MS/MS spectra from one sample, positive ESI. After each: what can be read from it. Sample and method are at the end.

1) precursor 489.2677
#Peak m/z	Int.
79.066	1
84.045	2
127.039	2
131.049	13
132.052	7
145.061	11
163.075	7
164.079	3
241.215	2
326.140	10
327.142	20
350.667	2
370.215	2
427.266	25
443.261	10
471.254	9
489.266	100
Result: By mass alone: 145.061 C5H9N2O3+, 127.039 C6H7O3+, 84.045 C4H6NO+. It comes off at 340 s.

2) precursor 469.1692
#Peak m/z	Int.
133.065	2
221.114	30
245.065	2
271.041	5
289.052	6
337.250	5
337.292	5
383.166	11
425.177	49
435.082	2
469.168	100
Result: Ion C20H30NaO11+, likely [M+Na]+ of C20H30O11; structure open. It comes off at 344 s.
Annotated peaks: 133.065: C9H9O+ | 221.114: C11H18NaO3+ | 289.052: C9H14NaO9+ | 383.166: C17H28NaO8+ (C3H2O3 lost) | 425.177: C19H30NaO9+ (CO2 lost) | 469.168: C20H30NaO11+ precursor

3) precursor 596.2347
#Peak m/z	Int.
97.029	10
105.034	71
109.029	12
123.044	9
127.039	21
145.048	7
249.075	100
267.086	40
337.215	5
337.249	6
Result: Ion C28H38NO13+, likely [M+NH4]+ of C28H34O13; structure open. Likely class: Organooxygen compounds. It comes off at 342 s.
Annotated peaks: 97.029: C5H5O2+ | 105.034: C7H5O+ | 109.029: C6H5O2+ | 123.044: C7H7O2+ | 127.039: C6H7O3+ | 249.075: C13H13O5+ | 267.086: C13H15O6+ | 337.215: C23H29O2+

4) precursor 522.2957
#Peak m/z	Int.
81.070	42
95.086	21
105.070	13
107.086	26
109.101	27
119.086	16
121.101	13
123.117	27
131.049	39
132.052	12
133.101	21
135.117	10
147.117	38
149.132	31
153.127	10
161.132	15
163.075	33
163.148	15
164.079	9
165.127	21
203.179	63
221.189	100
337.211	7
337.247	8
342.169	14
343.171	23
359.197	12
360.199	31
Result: By mass alone: 165.127 C11H17O+, 163.148 C12H19+, 161.132 C12H17+, 153.127 C10H17O+, 149.132 C11H17+, 147.117 C11H15+, 135.117 C10H15+, 133.101 C10H13+, 123.117 C9H15+, 121.101 C9H13+, 119.086 C9H11+, 109.101 C8H13+, 107.086 C8H11+, 105.070 C8H9+, 95.086 C7H11+, 81.070 C6H9+. Ranked ion formulas (unconfirmed): C30H40N3O5+ (score 0.39, explains 90%). It comes off at 338 s.

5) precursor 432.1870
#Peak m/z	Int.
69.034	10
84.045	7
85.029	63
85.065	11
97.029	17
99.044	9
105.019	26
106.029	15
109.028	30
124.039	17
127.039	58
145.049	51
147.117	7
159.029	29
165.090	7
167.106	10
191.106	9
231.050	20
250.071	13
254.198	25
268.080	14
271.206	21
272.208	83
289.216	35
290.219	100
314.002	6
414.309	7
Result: Composition C19H30NO10+; not identified further. Likely class: Prenol lipids. A better scan would help confirm this. It comes off at 348 s.
Annotated peaks: 69.034: C4H5O+ | 85.029: C4H5O2+ | 85.065: C5H9O+ | 97.029: C5H5O2+ | 99.044: C5H7O2+ | 105.019: C3H5O4+ | 109.028: C6H5O2+ | 127.039: C6H7O3+ | 145.049: C6H9O4+ | 147.117: C11H15+ | 159.029: C6H7O5+ | 167.106: C10H15O2+ | 191.106: C12H15O2+ | 231.050: C9H11O7+

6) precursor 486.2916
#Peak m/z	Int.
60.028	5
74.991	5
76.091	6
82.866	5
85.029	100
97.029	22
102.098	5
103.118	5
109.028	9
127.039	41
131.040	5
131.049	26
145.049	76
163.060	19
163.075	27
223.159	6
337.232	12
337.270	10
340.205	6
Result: Tentatively CCCCCCCCCOC1OC(CO)C(OC2OC(CO)C(O)C(O)C2O)C(O)C1O or a related isomer (C21H40O11, [M+NH4]+). Likely class: Fatty Acyls. It comes off at 342 s.
Chance of each structure for C21H40O11 [M+NH4]+: 0.14 CCCCCCCCCOC1OC(CO)C(OC2OC(CO)C(O)C(O)C2O)C(O)C1O | 0.86 other
Annotated peaks: 85.029: C4H5O2+ | 97.029: C5H5O2+ | 109.028: C6H5O2+ | 127.039: C6H7O3+ | 131.049: C9H7O+ | 145.049: C6H9O4+ | 163.060: C6H11O5+ | 163.075: C10H11O2+

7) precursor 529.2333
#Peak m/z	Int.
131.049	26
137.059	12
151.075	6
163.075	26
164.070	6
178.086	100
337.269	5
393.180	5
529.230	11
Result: Ranked ion formulas (unconfirmed): C31H33N2O6+ (score 0.15, explains 75%). It comes off at 349 s.

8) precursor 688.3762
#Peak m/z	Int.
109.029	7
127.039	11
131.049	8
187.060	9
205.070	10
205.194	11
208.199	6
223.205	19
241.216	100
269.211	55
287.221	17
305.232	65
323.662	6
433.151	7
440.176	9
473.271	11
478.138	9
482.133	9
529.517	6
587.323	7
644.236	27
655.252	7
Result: Tentatively CC(=O)OCC1OC(OCC(O)CCCCCCCCCCCCC(O)C(=O)O)C(O)C(O)C1OC1OC(CO)C(O)C(O)C1O or a related isomer (C30H54O16, [M+NH4]+). It comes off at 351 s.
Chance of each structure for C30H54O16 [M+NH4]+: 0.16 CC(=O)OCC1OC(OCCC(O)CCCCCCCCCCCC(O)C(=O)O)C(O)C(O)C1OC1OC(CO)C(O)C(O)C1O | 0.07 CC(=O)OCC1OC(OCC(O)CCCCCCCCCCCCC(O)C(=O)O)C(O)C(O)C1OC1OC(CO)C(O)C(O)C1O | 0.04 CC(=O)OCC1OC(OC(CCCCCCCCCCCC(CO)OC2OC(CO)C(O)C(O)C2O)CC(=O)O)C(O)C(O)C1O | 0.73 other
Annotated peaks: 109.029: C6H5O2+ | 127.039: C6H7O3+ | 131.049: C9H7O+ | 187.060: C8H11O5+ | 205.070: C8H13O6+ | 205.194: C15H25+ | 223.205: C15H27O+ | 241.216: C15H29O2+ | 269.211: C16H29O3+ | 287.221: C16H31O4+ | 305.232: C16H33O5+ | 440.176: C17H30NO12+

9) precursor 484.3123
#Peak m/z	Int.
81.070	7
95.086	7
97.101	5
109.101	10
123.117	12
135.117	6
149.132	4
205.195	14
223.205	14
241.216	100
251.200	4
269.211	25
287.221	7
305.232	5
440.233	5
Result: By mass alone: 135.117 C10H15+, 123.117 C9H15+, 109.101 C8H13+, 95.086 C7H11+, 81.070 C6H9+. It comes off at 340 s.

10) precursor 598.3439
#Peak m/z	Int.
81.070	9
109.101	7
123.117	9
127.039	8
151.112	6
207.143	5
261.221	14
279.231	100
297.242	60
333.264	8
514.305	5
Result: By mass alone: 151.112 C10H15O+, 127.039 C6H7O3+, 123.117 C9H15+, 109.101 C8H13+, 81.070 C6H9+. Ranked ion formulas (unconfirmed): C27H52NO13+ (score 0.47, explains 84%). It comes off at 336 s.

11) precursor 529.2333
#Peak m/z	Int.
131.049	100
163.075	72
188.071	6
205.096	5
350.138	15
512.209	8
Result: Ranked ion formulas (unconfirmed): C31H33N2O6+ (score 0.63, explains 82%). Under C31H33N2O6+: fragments: 350.138 C21H20NO4+, 205.096 C11H13N2O2+, 188.071 C11H10NO2+, 163.075 C10H11O2+, 131.049 C9H7O+. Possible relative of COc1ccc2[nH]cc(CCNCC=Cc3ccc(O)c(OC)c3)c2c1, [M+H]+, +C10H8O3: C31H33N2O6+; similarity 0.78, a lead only. It comes off at 339 s.

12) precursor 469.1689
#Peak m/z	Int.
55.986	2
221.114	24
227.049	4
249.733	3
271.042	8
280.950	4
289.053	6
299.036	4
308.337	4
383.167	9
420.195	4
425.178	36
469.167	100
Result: Ion C20H30NaO11+, likely [M+Na]+ of C20H30O11; structure open. It comes off at 345 s.
Annotated peaks: 221.114: C11H18NaO3+ | 271.042: C9H12NaO8+ | 289.053: C9H14NaO9+ | 383.167: C17H28NaO8+ (C3H2O3 lost) | 425.178: C19H30NaO9+ (CO2 lost) | 469.167: C20H30NaO11+ precursor

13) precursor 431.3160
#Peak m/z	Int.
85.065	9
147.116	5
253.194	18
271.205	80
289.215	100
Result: Ion C27H43O4+, likely [M+H]+ of C27H42O4; structure open. It comes off at 348 s.
Chance of each structure for C27H42O4 [M+H]+: 0.10 1beta-Hydroxycrabbogenin, C=C1CCC2(OC1)OC1CC3C4CCC5CC(O)CC(O)C5(C)C4CCC3(C)C1C2C | 0.03 CC1C2C(CC3C4CCC5CC(O)CCC5(C)C4C=CC32C)OC12CCC(C)(O)CO2 | 0.87 other
Annotated peaks: 85.065: C5H9O+ | 147.116: C11H15+ | 253.194: C19H25+ | 271.205: C19H27O+ | 289.215: C19H29O2+

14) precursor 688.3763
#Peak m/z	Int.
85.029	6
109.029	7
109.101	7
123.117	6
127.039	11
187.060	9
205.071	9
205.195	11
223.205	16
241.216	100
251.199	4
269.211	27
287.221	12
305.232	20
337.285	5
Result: Tentatively CC(=O)OCC1OC(OCC(O)CCCCCCCCCCCCC(O)C(=O)O)C(O)C(O)C1OC1OC(CO)C(O)C(O)C1O or a related isomer (C30H54O16, [M+NH4]+). It comes off at 349 s.
Chance of each structure for C30H54O16 [M+NH4]+: 0.16 CC(=O)OCC1OC(OCCC(O)CCCCCCCCCCCC(O)C(=O)O)C(O)C(O)C1OC1OC(CO)C(O)C(O)C1O | 0.07 CC(=O)OCC1OC(OCC(O)CCCCCCCCCCCCC(O)C(=O)O)C(O)C(O)C1OC1OC(CO)C(O)C(O)C1O | 0.04 CC(=O)OCC1OC(OC(CCCCCCCCCCCC(CO)OC2OC(CO)C(O)C(O)C2O)CC(=O)O)C(O)C(O)C1O | 0.73 other
Annotated peaks: 85.029: C4H5O2+ | 109.029: C6H5O2+ | 109.101: C8H13+ | 123.117: C9H15+ | 127.039: C6H7O3+ | 187.060: C8H11O5+ | 205.071: C8H13O6+ | 205.195: C15H25+ | 223.205: C15H27O+ | 241.216: C15H29O2+ | 269.211: C16H29O3+ | 287.221: C16H31O4+ | 305.232: C16H33O5+

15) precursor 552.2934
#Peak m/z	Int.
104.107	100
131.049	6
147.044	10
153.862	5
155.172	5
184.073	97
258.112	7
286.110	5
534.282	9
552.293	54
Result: By mass alone: 104.107 C5H14NO+. Possible markers: 104.107 (choline). Ranked ion formulas (unconfirmed): C30H43NNaO7+ (score 0.25, explains 82%). It comes off at 338 s.

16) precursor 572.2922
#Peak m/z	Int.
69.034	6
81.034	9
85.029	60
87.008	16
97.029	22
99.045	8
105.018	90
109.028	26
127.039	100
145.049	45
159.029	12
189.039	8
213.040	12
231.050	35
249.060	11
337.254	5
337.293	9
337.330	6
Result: Ion formula probably C24H46NO14+. It comes off at 350 s.
Annotated peaks: 69.034: C4H5O+ | 81.034: C5H5O+ | 85.029: C4H5O2+ | 87.008: C3H3O3+ | 97.029: C5H5O2+ | 99.045: C5H7O2+ | 105.018: C3H5O4+ | 109.028: C6H5O2+ | 127.039: C6H7O3+ | 145.049: C6H9O4+ | 159.029: C6H7O5+ | 189.039: C7H9O6+ | 213.040: C9H9O6+ | 231.050: C9H11O7+ | 249.060: C9H13O8+

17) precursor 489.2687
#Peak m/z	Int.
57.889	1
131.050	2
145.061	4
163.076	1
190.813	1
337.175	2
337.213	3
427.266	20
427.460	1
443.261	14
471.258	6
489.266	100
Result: Losses from the precursor: H2O to 471.258. By mass alone: 145.061 C5H9N2O3+. It comes off at 339 s.

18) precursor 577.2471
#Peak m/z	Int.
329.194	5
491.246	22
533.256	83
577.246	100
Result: Ion formula probably C26H41O14+. A better scan would help confirm this. It comes off at 351 s.

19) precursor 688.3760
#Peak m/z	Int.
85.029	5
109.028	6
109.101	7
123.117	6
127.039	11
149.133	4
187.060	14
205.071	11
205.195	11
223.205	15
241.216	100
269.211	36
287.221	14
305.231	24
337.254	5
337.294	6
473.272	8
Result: Tentatively CC(=O)OCC1OC(OCC(O)CCCCCCCCCCCCC(O)C(=O)O)C(O)C(O)C1OC1OC(CO)C(O)C(O)C1O or a related isomer (C30H54O16, [M+NH4]+). It comes off at 350 s.
Chance of each structure for C30H54O16 [M+NH4]+: 0.16 CC(=O)OCC1OC(OCCC(O)CCCCCCCCCCCC(O)C(=O)O)C(O)C(O)C1OC1OC(CO)C(O)C(O)C1O | 0.07 CC(=O)OCC1OC(OCC(O)CCCCCCCCCCCCC(O)C(=O)O)C(O)C(O)C1OC1OC(CO)C(O)C(O)C1O | 0.04 CC(=O)OCC1OC(OC(CCCCCCCCCCCC(CO)OC2OC(CO)C(O)C(O)C2O)CC(=O)O)C(O)C(O)C1O | 0.73 other
Annotated peaks: 85.029: C4H5O2+ | 109.028: C6H5O2+ | 109.101: C8H13+ | 123.117: C9H15+ | 127.039: C6H7O3+ | 149.133: C11H17+ | 187.060: C8H11O5+ | 205.071: C8H13O6+ | 205.195: C15H25+ | 223.205: C15H27O+ | 241.216: C15H29O2+ | 269.211: C16H29O3+ | 287.221: C16H31O4+ | 337.254: C24H33O+

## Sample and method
Species: Alpinia officinarum
Instrument: Orbitrap Fusion
Study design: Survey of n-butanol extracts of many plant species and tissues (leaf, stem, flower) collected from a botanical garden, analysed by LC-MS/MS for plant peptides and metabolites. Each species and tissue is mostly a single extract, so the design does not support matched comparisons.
Setting: botanical garden, adult live plants
Material: stem
Study: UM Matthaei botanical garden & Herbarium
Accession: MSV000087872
